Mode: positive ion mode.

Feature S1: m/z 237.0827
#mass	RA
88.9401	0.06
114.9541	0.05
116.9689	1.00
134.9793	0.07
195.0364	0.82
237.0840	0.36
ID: Reads as calcium adduct ion (CaC8H21O3S+). Estimated probability 0.93. Observed at 531 s.

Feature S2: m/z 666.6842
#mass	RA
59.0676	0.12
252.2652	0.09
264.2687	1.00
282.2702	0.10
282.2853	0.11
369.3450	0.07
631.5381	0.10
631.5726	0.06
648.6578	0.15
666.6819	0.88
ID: Reads as inorganic or metal-containing ion. A better scan would help confirm this. Estimated probability 0.78. Observed at 535 s.

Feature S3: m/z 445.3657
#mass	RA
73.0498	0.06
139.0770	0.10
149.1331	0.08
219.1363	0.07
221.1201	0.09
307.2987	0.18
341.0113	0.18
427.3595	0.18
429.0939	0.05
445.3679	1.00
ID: Tentative composition C29H49O3+. Observed at 536 s.

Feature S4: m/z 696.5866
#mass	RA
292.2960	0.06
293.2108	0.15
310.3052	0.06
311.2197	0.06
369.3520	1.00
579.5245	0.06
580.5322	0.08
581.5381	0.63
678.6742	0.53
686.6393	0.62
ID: The ion is C45H78NO4+. Likely class: Steroids and steroid derivatives. A better scan would help confirm this. Estimated probability 0.92. Observed at 542 s.

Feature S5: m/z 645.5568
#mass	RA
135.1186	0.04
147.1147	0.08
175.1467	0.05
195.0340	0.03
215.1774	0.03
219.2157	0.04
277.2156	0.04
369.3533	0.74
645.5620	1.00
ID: A weak lead: CE 18:4, C45H72O2, [M+H]+. A better scan would help confirm this. Estimated probability 0.59. Observed at 544 s.

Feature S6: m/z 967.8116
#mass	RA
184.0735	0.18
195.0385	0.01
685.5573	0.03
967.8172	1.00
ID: Tentatively CCCCCCCCC=CCCCCCC(=O)OC(C=CCCCCCCCCCCCC)C(COP(=O)([O-])OCC[N+](C)(C)C)NC(=O)CCCCCCCCCCCCCCCCCC or a related isomer (C57H111N2O7P, [M+H]+). Estimated probability 0.51. Observed at 546 s.

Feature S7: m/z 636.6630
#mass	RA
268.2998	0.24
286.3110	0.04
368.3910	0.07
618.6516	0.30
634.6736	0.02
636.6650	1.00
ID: Tentatively N-[(2S,3R)-3-hydroxyoctadecan-2-yl]tetracosanamide, CCCCCCCCCCCCCCCCCCCCCCCC(=O)NC(C)C(O)CCCCCCCCCCCCCCC or a related isomer (C42H85NO2, [M+H]+). Estimated probability 0.53. Observed at 559 s.
Candidates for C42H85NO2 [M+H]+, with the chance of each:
N-[(2S,3R)-3-hydroxyoctadecan-2-yl]tetracosanamide, CCCCCCCCCCCCCCCCCCCCCCCC(=O)NC(C)C(O)CCCCCCCCCCCCCCC: 53%
N-(1-hydroxyoctadecan-2-yl)tetracosanamide, CCCCCCCCCCCCCCCCCCCCCCCC(=O)NC(CO)CCCCCCCCCCCCCCCC: 5%
none of these: 42%

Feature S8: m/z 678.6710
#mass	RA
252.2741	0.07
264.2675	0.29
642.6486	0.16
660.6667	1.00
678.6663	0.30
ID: Precursor loses H2O to 660.6667. Tentative formulas, best first: C44H88NO3+, score 0.58. Observed at 559 s.

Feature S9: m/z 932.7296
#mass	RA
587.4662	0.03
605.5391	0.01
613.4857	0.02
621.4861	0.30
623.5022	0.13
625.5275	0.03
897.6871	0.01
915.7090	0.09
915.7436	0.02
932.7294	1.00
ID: Precursor loses NH3 to 915.7090. Tentative composition C59H98NO7+. Estimated probability 0.59. Observed at 561 s.

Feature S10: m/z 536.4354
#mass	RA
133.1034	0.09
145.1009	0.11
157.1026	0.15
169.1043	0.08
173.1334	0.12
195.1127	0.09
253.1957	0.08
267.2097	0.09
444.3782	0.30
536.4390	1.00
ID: Small ions: 173.1334 C13H17+, 145.1009 C11H13+. Observed at 564 s.

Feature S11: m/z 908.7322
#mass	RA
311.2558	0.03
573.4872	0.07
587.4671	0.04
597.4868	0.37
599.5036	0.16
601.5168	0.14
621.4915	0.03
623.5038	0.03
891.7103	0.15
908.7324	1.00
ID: Precursor loses NH3 to 891.7103. Ion C57H98NO7+, likely [M+NH4]+ of C57H94O7; structure open. Estimated probability 0.97. Observed at 565 s.

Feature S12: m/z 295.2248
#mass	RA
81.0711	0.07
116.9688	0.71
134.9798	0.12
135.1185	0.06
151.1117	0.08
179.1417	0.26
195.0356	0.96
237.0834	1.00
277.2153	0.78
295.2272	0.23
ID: Precursor loses H2O to 277.2153. Tentative composition C18H31O3+. Another ion of the same compound would help confirm this. Much of the strong signal is not assigned to this ion. Observed at 566 s.

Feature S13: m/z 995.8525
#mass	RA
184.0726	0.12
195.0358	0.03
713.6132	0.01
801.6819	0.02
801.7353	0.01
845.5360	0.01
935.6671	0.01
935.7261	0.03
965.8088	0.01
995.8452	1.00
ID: Tentatively CCCCCCCCC=CCCCCCCCCCCCC(=O)NC(COP(=O)(O)OCC[N+](C)(C)C)C(C=CCCCCCCCCCCCCC)OC(=O)CCCCCCCCCCCCC or a related isomer (C59H116N2O7P, [M]+). A better scan would help confirm this. Estimated probability 0.51. Observed at 568 s.

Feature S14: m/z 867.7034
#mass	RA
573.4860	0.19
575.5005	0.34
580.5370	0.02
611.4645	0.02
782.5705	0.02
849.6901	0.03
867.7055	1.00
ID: Tentative composition C55H95O7+. Observed at 572 s.

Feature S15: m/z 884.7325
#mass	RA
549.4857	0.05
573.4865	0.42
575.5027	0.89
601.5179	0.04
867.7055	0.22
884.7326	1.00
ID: Precursor loses NH3 to 867.7055. Tentative composition C55H98NO7+. Observed at 572 s.

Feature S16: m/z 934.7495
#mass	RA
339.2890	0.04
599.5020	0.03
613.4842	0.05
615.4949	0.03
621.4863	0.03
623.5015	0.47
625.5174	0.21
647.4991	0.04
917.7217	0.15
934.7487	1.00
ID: Ion C59H100NO7+, likely [M+NH4]+ of C59H96O7; structure open. Likely class: Glycerolipids. Estimated probability 0.89. Observed at 573 s.

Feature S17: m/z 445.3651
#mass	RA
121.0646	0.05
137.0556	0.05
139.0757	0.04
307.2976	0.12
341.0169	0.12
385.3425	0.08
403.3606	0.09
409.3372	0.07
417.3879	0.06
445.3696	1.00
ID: The ion is C29H49O3+. A better scan would help confirm this. Observed at 576 s.

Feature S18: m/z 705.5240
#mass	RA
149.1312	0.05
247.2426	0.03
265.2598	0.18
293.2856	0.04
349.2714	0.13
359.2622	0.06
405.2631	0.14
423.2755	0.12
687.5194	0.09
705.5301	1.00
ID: Precursor loses H2O to 687.5194. Tentative composition C42H73O8+. A better scan would help confirm this. Observed at 579 s.

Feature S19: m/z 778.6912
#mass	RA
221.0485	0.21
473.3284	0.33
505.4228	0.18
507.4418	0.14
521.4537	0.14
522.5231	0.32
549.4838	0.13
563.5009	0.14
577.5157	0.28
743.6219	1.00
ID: The ion is C48H92NO6+. Observed at 584 s.

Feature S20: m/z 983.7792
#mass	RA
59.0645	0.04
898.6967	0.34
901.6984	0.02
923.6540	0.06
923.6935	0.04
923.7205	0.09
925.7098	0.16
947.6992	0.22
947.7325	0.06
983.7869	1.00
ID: Tentative composition C63H103N2O6+. Another ion of the same compound would help confirm this. Estimated probability 0.71. Observed at 588 s.

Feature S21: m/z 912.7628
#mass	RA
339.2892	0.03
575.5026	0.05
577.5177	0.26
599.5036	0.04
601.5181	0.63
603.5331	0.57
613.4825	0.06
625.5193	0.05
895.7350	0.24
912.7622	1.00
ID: Tentative composition C57H102NO7+. Observed at 590 s.

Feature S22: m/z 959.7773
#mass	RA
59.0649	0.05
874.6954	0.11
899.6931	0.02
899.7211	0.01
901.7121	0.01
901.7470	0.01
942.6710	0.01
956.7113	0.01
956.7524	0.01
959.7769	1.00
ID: Tentative composition C61H103N2O6+. Another ion of the same compound would help confirm this. Estimated probability 0.76. Observed at 591 s.

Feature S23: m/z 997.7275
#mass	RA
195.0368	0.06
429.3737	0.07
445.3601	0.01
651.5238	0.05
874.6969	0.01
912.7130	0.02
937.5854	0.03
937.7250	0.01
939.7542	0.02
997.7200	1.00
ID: Tentative composition C65H98NaO6+. Another ion of the same compound would help confirm this. Observed at 591 s.

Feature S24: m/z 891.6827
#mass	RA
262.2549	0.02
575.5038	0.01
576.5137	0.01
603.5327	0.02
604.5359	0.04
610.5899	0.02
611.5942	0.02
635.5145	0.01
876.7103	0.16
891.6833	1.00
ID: The ion is C55H96KO6+. Another ion of the same compound would help confirm this. Observed at 602 s.

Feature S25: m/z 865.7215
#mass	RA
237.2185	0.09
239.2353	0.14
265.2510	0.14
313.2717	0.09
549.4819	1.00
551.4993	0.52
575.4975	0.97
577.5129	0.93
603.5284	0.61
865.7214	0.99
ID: The ion is C54H98NaO6+. Another ion of the same compound would help confirm this. Observed at 620 s.

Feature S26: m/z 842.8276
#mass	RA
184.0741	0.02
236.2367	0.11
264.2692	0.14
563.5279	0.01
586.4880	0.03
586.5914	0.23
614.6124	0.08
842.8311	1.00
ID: A weak lead: Cer 56:3;O2, C56H107NO3, [M+H]+. Estimated probability 0.62. Observed at 625 s.

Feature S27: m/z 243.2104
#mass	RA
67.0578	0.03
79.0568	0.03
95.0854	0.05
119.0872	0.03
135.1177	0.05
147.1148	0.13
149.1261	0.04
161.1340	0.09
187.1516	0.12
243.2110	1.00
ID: The ion is C18H27+. A better scan would help confirm this. Observed at 634 s.

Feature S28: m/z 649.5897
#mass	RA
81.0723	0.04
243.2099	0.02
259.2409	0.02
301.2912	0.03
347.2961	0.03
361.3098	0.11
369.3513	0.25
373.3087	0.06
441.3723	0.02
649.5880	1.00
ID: A weak lead: CE 18:2, C45H76O2, [M+H]+. Estimated probability 0.56. Observed at 639 s.

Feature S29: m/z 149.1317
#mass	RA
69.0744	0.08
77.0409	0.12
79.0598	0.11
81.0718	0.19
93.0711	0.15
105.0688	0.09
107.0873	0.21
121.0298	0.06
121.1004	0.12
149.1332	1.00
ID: Precursor loses C2H4 to 121.1004. The ion is C11H17+. Observed at 642 s.

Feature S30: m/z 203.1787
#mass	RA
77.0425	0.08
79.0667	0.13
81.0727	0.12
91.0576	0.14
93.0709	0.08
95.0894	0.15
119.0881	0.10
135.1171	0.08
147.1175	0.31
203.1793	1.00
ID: Precursor loses C4H8 to 147.1175, C5H8 to 135.1171. The ion is C15H23+. A better scan would help confirm this. Observed at 642 s.

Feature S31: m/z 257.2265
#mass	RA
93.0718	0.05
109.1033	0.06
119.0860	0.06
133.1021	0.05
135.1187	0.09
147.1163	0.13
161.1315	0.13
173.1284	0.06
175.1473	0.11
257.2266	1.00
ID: The ion is C19H29+. Likely class: Steroids and steroid derivatives. Estimated probability 1.00. Observed at 642 s.
Candidates, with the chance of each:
Androstane-3,17-diol, CC12CCC3C(CCC4CC(O)CCC43C)C1CCC2O as [M+H-2H2O]+: 17%
CC12CCCC1C1CC=C3CC(O)CCC3(C)C1CC2 as [M+H-H2O]+: 9%
CC12CCCC=C1CCC1C2CCC2(C)C(O)CCC12 as [M+H-H2O]+: 9%
none of these: 65%

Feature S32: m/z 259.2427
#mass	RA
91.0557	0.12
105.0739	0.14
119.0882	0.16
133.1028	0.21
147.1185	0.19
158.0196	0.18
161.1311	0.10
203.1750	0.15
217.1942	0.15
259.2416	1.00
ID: Tentative composition C19H31+. A better scan would help confirm this. Observed at 642 s.

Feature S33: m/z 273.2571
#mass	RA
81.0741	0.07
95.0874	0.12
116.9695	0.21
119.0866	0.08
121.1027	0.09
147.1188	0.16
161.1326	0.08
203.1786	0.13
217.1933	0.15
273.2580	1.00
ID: Tentative composition C20H33+. Observed at 642 s.

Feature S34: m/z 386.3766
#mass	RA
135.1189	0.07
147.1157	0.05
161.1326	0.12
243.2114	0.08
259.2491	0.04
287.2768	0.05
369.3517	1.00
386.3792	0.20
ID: Precursor loses NH3 to 369.3517. Tentative composition C27H48N+. A better scan would help confirm this. Estimated probability 0.81. Observed at 643 s.

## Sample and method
Sample origin: Homo sapiens
Material: plasma
Method: QTOF positive mode
Dataset: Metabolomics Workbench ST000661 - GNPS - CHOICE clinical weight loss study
Tags: Metabolomics Workbench, ST000661, MS analysis
